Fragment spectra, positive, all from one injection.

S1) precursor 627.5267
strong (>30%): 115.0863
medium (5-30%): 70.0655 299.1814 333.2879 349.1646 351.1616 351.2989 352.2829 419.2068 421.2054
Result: Ion C36H71N2O6+, likely [M+H]+ of C36H70N2O6; structure open. Likely class: Carboxylic acids and derivatives. Confidence 0.88. Retention 17.7 min.
Peaks: 70.0655 C4H8N+; 115.0863 C5H11N2O+; 333.2879 C21H37N2O+; 351.2989 C21H39N2O2+; 352.2829 C21H38NO3+

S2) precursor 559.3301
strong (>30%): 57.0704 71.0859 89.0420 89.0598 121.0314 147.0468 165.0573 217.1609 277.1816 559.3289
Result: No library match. Ranked ion formulas (unconfirmed): C29H51O8S+, score 0.09. Fragments with one fitting formula: 89.0598 C4H9O2+, 71.0859 C5H11+, 57.0704 C4H9+. Retention 17.7 min.

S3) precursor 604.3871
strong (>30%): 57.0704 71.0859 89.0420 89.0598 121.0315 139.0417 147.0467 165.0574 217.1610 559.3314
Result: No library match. No formula scored well. Precursor loses C2H7N to 559.3314. Fragments with one fitting formula: 89.0598 C4H9O2+, 71.0859 C5H11+, 57.0704 C4H9+. Retention 17.7 min.

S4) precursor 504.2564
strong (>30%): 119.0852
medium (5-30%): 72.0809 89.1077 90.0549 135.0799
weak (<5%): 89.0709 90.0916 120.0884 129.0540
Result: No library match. No formula scored well. Fragments with one fitting formula: 119.0852 C9H11+, 90.0549 C3H8NO2+, 89.1077 C4H13N2+, 72.0809 C4H10N+. Retention 17.7 min.

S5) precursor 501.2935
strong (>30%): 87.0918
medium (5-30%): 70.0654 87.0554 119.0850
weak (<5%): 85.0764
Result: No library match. Ranked ion formulas (unconfirmed): C28H41N2O6+, score 0.34. Fragments with one fitting formula: 119.0850 C9H11+, 87.0918 C4H11N2+, 87.0554 C3H7N2O+, 70.0654 C4H8N+. Retention 17.7 min.

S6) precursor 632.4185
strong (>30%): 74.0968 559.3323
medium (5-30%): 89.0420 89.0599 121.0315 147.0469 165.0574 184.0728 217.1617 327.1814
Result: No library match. No formula scored well. Fragments with one fitting formula: 89.0599 C4H9O2+, 74.0968 C4H12N+. Retention 17.8 min.

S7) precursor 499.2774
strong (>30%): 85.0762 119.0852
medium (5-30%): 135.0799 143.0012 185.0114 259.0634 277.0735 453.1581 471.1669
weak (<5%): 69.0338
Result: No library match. No formula scored well. Fragments with one fitting formula: 119.0852 C9H11+, 85.0762 C4H9N2+. Retention 17.8 min.

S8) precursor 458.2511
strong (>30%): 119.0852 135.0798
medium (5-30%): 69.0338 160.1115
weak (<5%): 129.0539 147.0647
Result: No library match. Ranked ion formulas (unconfirmed): C26H36NO6+, score 0.63. Assuming C26H36NO6+: peaks explained: 160.1115 C11H14N+, 135.0798 C9H11O+, 119.0852 C9H11+, 69.0338 C4H5O+. Retention 17.8 min.

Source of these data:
Sample origin: Postechiella marina
Instrument: Q Exactive Plus
Preparation in this study: Bacterial metabolite extracts analysed on a Q Exactive Plus LC-MS/MS.
Study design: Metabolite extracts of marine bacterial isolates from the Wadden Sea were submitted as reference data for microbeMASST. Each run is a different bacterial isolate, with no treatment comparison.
Setting: Wadden Sea isolate
Material: bacterial metabolite extract
Study: microbeMASST submission MPI Bremen
MassIVE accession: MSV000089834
